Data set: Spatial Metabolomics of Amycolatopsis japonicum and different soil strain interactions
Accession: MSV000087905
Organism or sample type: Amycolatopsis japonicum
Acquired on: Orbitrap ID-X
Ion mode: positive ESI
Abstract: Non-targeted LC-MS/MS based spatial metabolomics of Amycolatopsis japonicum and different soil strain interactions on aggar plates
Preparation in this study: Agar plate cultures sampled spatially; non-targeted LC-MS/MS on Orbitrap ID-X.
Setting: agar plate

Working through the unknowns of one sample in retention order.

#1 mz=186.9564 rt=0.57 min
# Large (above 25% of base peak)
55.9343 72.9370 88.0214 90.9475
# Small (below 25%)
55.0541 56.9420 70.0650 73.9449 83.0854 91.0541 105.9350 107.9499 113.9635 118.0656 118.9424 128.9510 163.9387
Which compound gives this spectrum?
Reads as inorganic or metal-containing ion.

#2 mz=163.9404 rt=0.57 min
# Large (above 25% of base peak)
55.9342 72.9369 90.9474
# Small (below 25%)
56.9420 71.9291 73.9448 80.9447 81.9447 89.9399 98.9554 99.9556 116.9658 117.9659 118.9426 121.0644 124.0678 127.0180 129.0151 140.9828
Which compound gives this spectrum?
Reads as inorganic or metal-containing ion.

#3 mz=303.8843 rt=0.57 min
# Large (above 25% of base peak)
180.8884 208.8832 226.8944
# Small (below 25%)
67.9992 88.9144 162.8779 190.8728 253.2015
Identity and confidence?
Reads as inorganic or metal-containing ion.

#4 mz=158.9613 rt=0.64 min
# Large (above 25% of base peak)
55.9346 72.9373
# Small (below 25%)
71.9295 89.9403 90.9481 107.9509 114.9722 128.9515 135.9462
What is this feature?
Reads as inorganic or metal-containing ion.

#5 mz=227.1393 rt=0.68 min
# Large (above 25% of base peak)
68.0492 [C4H6N+] 86.0598 [C4H8NO+] 86.0962 [C5H12N+] 110.0711
# Small (below 25%)
69.0697 70.0649 [C4H8N+] 72.0441 [C3H6NO+] 83.0601 [C4H7N2+] 84.0441 [C4H6NO+] 84.0805 [C5H10N+] 95.0602 [C5H7N2+] 114.0548 [C5H8NO2+] 114.0914 [C6H12NO+] 124.1117 136.0865 136.1116 [C9H14N+ (C2H5NO3 lost)] 153.1384 [C9H17N2+ (C2H2O3 lost)] 156.0764 181.1327 227.1394 [precursor]
What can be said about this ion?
[M+H]+ of C11H18N2O3; a weak lead is cyclo(L-Leu-L-4-Hyp), CC(C)CC1NC(=O)C2CC(O)CN2C1=O or something close to it. Class: Carboxylic acids and derivatives.
Possible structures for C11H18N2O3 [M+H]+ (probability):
- 0.41 cyclo(L-Leu-L-4-Hyp), CC(C)CC1NC(=O)C2CC(O)CN2C1=O
- 0.26 CC(C)CC1NC(=O)C2C(O)CCN2C1=O
- 0.05 CCC(C)C1NC(=O)C2C(O)CCN2C1=O
- 0.04 CCC(C)C1NC(=O)C2CCC(O)N2C1=O
- 0.03 CC(C)CC1N=C(O)C2CCC(O)N2C1=O
- 0.21 something else

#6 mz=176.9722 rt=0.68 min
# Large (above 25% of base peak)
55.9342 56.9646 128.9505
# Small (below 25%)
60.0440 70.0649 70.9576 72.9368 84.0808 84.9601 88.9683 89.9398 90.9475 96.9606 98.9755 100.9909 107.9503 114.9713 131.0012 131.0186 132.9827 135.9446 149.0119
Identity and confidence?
Reads as inorganic or metal-containing ion.

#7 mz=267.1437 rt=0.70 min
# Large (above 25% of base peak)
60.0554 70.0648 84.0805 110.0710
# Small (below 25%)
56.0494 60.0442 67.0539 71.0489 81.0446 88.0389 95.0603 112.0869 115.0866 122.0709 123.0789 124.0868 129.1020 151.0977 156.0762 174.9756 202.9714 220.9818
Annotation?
By mass alone: 156.0762 C6H10N3O2+, 151.0977 C7H11N4+, 129.1020 C6H13N2O+, 124.0868 C6H10N3+, 122.0709 C6H8N3+, 115.0866 C5H11N2O+, 112.0869 C5H10N3+, 110.0710 C5H8N3+, 95.0603 C5H7N2+, 88.0389 C3H6NO2+, 84.0805 C5H10N+, 81.0446 C4H5N2+, 71.0489 C4H7O+, 70.0648 C4H8N+, 60.0442 C2H6NO+. Often a marker: 110.0710 (histidine immonium), 84.0805 (lysine or pipecolate immonium), 70.0648 (proline immonium); isomers are possible.

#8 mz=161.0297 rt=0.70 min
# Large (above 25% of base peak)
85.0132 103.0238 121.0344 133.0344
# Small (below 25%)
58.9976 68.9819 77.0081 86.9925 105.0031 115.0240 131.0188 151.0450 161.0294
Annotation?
Likely magnesium adduct ion: MgC4H9O5+.

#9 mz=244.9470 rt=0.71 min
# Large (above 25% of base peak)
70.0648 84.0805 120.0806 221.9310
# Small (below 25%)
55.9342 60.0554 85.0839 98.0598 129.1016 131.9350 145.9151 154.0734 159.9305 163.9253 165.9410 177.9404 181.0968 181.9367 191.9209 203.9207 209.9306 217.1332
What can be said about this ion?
Not annotated.

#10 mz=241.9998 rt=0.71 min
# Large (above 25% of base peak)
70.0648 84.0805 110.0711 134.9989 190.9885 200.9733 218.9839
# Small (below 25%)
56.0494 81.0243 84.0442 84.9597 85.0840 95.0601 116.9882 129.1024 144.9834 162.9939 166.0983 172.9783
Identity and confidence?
Unknown.

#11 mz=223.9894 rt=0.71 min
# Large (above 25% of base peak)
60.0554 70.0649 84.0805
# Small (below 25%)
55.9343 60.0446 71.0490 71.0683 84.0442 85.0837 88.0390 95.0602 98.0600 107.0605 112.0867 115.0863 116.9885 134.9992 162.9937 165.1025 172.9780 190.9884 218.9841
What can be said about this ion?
Unassigned.

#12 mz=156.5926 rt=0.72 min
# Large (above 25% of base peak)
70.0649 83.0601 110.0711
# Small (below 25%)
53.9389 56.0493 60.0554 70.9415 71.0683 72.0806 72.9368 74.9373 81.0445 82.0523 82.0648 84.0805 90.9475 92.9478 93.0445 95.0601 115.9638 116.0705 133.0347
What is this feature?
No annotation.

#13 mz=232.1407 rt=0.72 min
# Large (above 25% of base peak)
70.0649 [C4H8N+]
# Small (below 25%)
60.0554 71.0489 72.0806 84.0805 [C5H10N+] 97.0758 100.0504 [C3H6N3O+] 112.0869 [C5H10N3+] 115.0865 [C5H11N2O+] 116.0705 [C5H10NO2+] 158.0925 [C6H12N3O2+ (C2H6N2O lost)] 172.1086 173.0922 [C7H13N2O3+ (CH5N3 lost)] 175.1194 [C6H15N4O2+ (C2H3NO lost)] 215.1142 232.1406 [precursor]
What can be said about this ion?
[M+H]+ of C8H17N5O3; a weak lead is Gly-Arg, N=C(N)NCCCC(NC(=O)CN)C(=O)O or something close to it. Class: Carboxylic acids and derivatives.
Possible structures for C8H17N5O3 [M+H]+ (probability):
- 0.66 Gly-Arg, N=C(N)NCCCC(NC(=O)CN)C(=O)O
- 0.03 Arginylglycine, N=C(N)NCCCC(N)C(=O)NCC(=O)O
- 0.31 something else

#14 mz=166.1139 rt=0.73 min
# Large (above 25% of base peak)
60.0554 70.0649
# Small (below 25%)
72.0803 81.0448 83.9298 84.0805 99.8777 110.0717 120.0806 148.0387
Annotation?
Unknown.

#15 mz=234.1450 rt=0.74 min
# Large (above 25% of base peak)
84.0805 [C5H10N+]
# Small (below 25%)
55.9099 60.0442 [C2H6NO+] 72.0439 [C3H6NO+] 101.0711 [C4H9N2O+] 129.1018 [C6H13N2O+] 130.0862 [C6H12NO2+] 130.1131 147.1129 [C6H15N2O2+ (C3H5NO2 lost)]
Best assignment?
[M+H]+ of C9H19N3O4; probably Seryl-lysine, NCCCCC(NC(=O)C(N)CO)C(=O)O or a near isomer. Class: Carboxylic acids and derivatives.
Possible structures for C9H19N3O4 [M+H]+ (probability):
- 0.76 Seryl-lysine, NCCCCC(NC(=O)C(N)CO)C(=O)O
- 0.24 something else

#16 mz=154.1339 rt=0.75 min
# Large (above 25% of base peak)
95.0601 [C5H7N2+ (C3H9N lost)]
# Small (below 25%)
60.0805 [C3H10N+ (C5H6N2 lost)] 68.0492 [C4H6N+ (C4H10N2 lost)] 154.1338 [precursor]
Identity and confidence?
Tentatively 2-(1H-imidazol-5-yl)ethyl-trimethylazanium, C[N+](C)(C)CCc1cnc[nH]1 (C8H16N3, [M]+).
Possible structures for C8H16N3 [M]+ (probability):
- 0.64 2-(1H-imidazol-5-yl)ethyl-trimethylazanium, C[N+](C)(C)CCc1cnc[nH]1
- 0.36 something else

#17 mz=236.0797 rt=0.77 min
# Large (above 25% of base peak)
149.0112 [C5H6KN2O+ (C4H9NO lost)] 162.0429 [C6H9KN3+ (C3H6O2 lost)] 236.0798 [precursor]
# Small (below 25%)
176.0588 [C7H11KN3+ (C2H4O2 lost)] 177.0665 192.0898 [C8H15KN3+ (CO2 lost)]
Identity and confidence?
Best ion formula, uncertain: C9H15KN3O2+. Another ion of the same compound would help confirm this.

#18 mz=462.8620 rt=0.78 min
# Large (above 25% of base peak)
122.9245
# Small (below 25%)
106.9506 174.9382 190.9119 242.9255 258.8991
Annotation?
Reads as inorganic or metal-containing ion.

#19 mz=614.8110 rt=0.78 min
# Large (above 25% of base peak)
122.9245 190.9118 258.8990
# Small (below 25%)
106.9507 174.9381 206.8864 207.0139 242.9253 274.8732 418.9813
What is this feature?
Reads as inorganic or metal-containing ion.

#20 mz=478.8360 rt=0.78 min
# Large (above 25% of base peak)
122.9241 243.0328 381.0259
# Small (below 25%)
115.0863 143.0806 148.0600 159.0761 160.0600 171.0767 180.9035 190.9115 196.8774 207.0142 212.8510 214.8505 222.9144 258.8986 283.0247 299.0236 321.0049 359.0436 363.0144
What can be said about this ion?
Reads as inorganic or metal-containing ion. This scan alone may not settle the call.

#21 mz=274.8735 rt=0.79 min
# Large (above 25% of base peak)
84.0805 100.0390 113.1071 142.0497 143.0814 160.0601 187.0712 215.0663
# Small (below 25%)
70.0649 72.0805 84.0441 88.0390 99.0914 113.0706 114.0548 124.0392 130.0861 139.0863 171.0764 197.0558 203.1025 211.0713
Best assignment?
By mass alone: 72.0805 C4H10N+, 70.0649 C4H8N+. Often a marker: 70.0649 (proline immonium); isomers are possible.

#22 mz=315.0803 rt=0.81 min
# Large (above 25% of base peak)
97.0282 [C5H5O2+] 129.1021 [C6H13N2O+] 199.0688 [C6H12N2NaO4+] 315.0799 [precursor]
# Small (below 25%)
70.0650 [C4H8N+] 84.0806 [C5H10N+] 86.0949 96.0441 [C5H6NO+] 114.0548 [C5H8NO2+] 116.0704 [C5H10NO2+] 130.0504 [C5H8NO3+] 139.0001 [C4H4NaO4+] 155.0788 [C5H12N2NaO2+] 181.0584 [C6H10N2NaO3+] 181.0945 [C7H14N2NaO2+] 182.0421 [C6H9NNaO4+] 225.0842 [C8H14N2NaO4+ (C2H2O4 lost)] 297.0688 [C10H14N2NaO7+ (H2O lost)]
Best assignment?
Likely EDDS, O=C(O)CC(NCCNC(CC(=O)O)C(=O)O)C(=O)O (C10H16N2O8, [M+Na]+). Class: Carboxylic acids and derivatives.
Possible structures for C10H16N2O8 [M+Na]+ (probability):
- 0.80 EDDS, O=C(O)CC(NCCNC(CC(=O)O)C(=O)O)C(=O)O
- 0.04 C=C(OO)C(NCCNC(CC(=O)O)C(=O)O)C(=O)O
- 0.03 CC(NC(CC(=O)O)C(=O)O)NC(CC(=O)O)C(=O)O
- 0.13 something else
